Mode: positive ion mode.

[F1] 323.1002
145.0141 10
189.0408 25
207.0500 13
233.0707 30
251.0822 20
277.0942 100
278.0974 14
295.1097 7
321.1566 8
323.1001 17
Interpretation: Likely metal adduct ion. (p = 0.51). Eluted at 2.2 min.

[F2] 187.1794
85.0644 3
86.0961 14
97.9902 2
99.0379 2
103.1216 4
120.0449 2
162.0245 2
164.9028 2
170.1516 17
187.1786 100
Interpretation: Precursor loses NH3 to 170.1516. Low-mass fragments fit 86.0961 C5H12N+. Formula: undetermined. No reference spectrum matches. Eluted at 2.2 min.

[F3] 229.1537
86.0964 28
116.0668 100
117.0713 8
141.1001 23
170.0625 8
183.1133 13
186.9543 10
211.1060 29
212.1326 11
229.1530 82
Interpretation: Composition C11H21N2O3+; not identified further. This scan alone may not settle the call. Much of the strong signal is not assigned to this ion. Eluted at 2.3 min.

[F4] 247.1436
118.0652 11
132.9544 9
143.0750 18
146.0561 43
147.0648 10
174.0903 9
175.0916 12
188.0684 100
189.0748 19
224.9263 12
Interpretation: Best ion formula, uncertain: C14H19N2O2+. Another ion of the same compound would help confirm this. Much of the strong signal is not assigned to this ion. Eluted at 2.3 min.

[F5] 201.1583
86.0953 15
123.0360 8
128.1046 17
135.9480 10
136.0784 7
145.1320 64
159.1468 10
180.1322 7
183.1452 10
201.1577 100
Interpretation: Precursor loses C2H2O to 159.1468. Low-mass fragments fit 86.0953 C5H12N+. Formula: undetermined. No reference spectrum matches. Eluted at 2.3 min.

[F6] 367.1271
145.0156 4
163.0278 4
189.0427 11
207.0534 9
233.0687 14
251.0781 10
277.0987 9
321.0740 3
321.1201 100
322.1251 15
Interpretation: Best ion formula, uncertain: C20H19N2O5+. This scan alone may not settle the call. Eluted at 2.4 min.

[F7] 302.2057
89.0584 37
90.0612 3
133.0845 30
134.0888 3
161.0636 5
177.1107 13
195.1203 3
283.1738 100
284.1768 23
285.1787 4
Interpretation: Reads as magnesium adduct ion (MgC16H31O2Na+). (p = 0.53). Eluted at 2.4 min.

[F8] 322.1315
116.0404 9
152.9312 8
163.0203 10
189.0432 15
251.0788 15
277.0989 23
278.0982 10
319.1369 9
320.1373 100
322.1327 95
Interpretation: Best ion formula, uncertain: C17H16N5O2+. This scan alone may not settle the call. Eluted at 2.4 min.

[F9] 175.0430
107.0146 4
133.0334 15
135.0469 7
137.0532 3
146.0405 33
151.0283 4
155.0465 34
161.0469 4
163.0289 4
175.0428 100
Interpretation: Precursor loses C2H2O to 133.0334. Formula: undetermined. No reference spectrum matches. Eluted at 2.4 min.

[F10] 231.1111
102.0539 7 C4H8NO2+
130.0618 18
143.0736 25 C10H9N+•
154.0638 10 C11H8N+ (loss of C2H7NO2)
158.0956 100 C11H12N+ (loss of C2H3NO2)
159.0963 23
168.0768 24
188.0665 11
214.0875 24
231.1124 56 C13H15N2O2+ precursor
Interpretation: Likely Tetrahydroharman-3-carboxylic acid, CC1NC(C(=O)O)Cc2c1[nH]c1ccccc21 (C13H14N2O2, [M+H]+). This scan alone may not settle the call. (p = 0.74). Eluted at 2.5 min.
Candidates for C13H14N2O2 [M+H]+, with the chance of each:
Tetrahydroharman-3-carboxylic acid, CC1NC(C(=O)O)Cc2c1[nH]c1ccccc21, p=0.74
something else, p=0.26

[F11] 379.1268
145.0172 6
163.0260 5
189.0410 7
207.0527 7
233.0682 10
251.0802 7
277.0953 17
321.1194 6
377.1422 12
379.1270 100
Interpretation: Precursor loses C6H10O4 to 233.0682. Formula: undetermined. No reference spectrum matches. Eluted at 2.5 min.

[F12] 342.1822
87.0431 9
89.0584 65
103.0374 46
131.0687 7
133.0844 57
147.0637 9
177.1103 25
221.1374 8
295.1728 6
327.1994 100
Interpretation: Reads as magnesium adduct ion (MgC18H28N3S+). (p = 0.64). Eluted at 2.6 min.

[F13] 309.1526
103.0387 100 C4H7O3+
103.0748 12 C5H11O2+
133.0874 16
147.0651 12 C6H11O4+
163.0939 12
200.1159 9
207.1212 13 C9H19O5+
264.1675 11
269.1659 8
279.1288 10
Interpretation: Best ion formula, uncertain: C13H25O8+. This scan alone may not settle the call. (p = 0.73). Eluted at 2.6 min.

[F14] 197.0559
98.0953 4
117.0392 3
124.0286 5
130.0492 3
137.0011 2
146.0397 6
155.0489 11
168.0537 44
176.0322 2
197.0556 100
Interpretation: Low-mass fragments fit 130.0492 C5H8NO3+. Ranked ion formulas (unconfirmed): C8H9N2O4+ (score 0.22, explains 26%). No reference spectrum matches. Eluted at 2.6 min.

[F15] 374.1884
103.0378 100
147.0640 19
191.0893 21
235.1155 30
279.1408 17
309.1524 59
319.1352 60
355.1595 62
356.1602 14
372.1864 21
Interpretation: Low-mass fragments fit 103.0378 C4H7O3+. Formula: undetermined. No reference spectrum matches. Eluted at 2.6 min.

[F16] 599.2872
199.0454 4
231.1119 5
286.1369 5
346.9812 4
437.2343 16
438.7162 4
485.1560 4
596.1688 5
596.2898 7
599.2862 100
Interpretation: Best ion formula, uncertain: C24H48NaO15+. Another ion of the same compound would help confirm this. Eluted at 2.6 min.

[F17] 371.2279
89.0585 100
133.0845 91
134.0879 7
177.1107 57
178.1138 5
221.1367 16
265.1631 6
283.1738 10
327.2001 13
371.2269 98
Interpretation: Composition C16H35O9+; not identified further. This scan alone may not settle the call. Eluted at 2.7 min.

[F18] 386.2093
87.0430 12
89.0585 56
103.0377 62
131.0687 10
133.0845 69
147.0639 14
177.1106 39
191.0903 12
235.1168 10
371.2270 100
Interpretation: Reads as magnesium adduct ion (MgC13H34N2O9+). (p = 0.74). Eluted at 2.7 min.

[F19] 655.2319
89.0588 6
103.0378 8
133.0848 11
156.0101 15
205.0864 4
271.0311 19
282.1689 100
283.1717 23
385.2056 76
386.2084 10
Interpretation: Low-mass fragments fit 103.0378 C4H7O3+, 89.0588 C4H9O2+. Formula: undetermined. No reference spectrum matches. Eluted at 2.7 min.

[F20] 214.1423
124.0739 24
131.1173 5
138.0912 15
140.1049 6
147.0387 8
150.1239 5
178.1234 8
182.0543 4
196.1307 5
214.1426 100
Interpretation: Composition C11H20NO3+; not identified further. This scan alone may not settle the call. Eluted at 2.7 min.

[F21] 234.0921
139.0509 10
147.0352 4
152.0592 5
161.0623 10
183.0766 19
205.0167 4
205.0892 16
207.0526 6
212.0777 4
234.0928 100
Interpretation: Formula: undetermined. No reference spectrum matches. Eluted at 2.8 min.

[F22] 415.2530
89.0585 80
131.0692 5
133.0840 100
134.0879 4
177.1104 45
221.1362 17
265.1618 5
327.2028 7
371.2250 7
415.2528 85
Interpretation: Composition C18H39O10+; not identified further. This scan alone may not settle the call. Eluted at 2.9 min.

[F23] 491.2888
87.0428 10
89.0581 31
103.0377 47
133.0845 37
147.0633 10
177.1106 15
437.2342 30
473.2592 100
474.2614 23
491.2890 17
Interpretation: Best ion formula, uncertain: C28H44O5P+. The call may need more than this one scan. Eluted at 2.9 min.

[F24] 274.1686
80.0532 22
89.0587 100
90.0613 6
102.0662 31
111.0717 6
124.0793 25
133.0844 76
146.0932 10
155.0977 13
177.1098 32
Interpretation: Formula: undetermined. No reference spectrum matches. Eluted at 3.0 min.

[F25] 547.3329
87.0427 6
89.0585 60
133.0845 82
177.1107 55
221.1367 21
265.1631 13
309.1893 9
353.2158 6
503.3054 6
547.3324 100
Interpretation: Composition C24H51O13+; not identified further. Eluted at 3.1 min.

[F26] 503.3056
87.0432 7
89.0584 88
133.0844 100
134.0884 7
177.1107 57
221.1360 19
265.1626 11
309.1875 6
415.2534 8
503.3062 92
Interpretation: Best ion formula, uncertain: C22H47O12+. May be an in-source fragment. Eluted at 3.1 min.

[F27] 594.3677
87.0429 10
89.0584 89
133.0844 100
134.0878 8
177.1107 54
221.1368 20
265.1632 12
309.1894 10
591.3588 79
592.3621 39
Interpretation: Best ion formula, uncertain: C25H56NO14+. This scan alone may not settle the call. Much of the strong signal is not assigned to this ion. Eluted at 3.1 min.

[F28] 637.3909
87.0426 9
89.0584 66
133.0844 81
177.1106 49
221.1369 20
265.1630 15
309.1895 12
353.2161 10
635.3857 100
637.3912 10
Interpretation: Best ion formula, uncertain: C28H59O15+. The selected precursor is its M+2 isotope peak. Eluted at 3.2 min.

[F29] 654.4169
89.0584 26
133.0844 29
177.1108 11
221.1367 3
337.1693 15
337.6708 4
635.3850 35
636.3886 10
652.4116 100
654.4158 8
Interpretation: Tentatively HO-PEG14-OH, OCCOCCOCCOCCOCCOCCOCCOCCOCCOCCOCCOCCOCCOCCO (C28H58O15, [M+NH4]+). The selected precursor is its M+2 isotope peak. (p = 0.54). Eluted at 3.2 min.

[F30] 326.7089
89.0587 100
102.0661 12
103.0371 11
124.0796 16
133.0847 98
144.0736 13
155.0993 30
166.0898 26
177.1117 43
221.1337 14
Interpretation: Low-mass fragments fit 89.0587 C4H9O2+. Formula: undetermined. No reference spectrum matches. Eluted at 3.2 min.

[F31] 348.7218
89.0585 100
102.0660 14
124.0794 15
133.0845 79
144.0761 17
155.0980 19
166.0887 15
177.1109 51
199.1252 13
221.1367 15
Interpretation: Low-mass fragments fit 144.0761 C5H10N3O2+. Formula: undetermined. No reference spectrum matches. Eluted at 3.2 min.

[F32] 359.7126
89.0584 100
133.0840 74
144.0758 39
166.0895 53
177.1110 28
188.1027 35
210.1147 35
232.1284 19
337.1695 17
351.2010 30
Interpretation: Low-mass fragments fit 144.0758 C5H10N3O2+. Formula: undetermined. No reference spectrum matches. Eluted at 3.3 min.

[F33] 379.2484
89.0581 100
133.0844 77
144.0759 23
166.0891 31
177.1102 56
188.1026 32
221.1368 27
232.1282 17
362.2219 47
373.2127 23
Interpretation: Best ion formula, uncertain: C22H35O5+. This scan alone may not settle the call. Much of the strong signal is not assigned to this ion. Eluted at 3.3 min.

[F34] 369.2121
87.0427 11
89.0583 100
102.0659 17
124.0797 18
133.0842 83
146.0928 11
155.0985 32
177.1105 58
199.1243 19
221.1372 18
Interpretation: Reads as magnesium adduct ion (MgC15H36NO5Cl+). (p = 0.52). Eluted at 3.3 min.

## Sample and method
Sample origin: Homo sapiens
MS platform: maXis impact HD
Preparation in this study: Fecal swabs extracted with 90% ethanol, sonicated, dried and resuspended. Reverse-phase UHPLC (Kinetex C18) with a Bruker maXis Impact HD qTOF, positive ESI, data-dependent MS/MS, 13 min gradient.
Material: stool (fecal swab)
Extract: 90% ethanol-water
Method: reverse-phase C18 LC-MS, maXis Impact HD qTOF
Dataset: American Gut Phase 1 - Metabolomics
Keywords: human, stool, fecal, metabolome
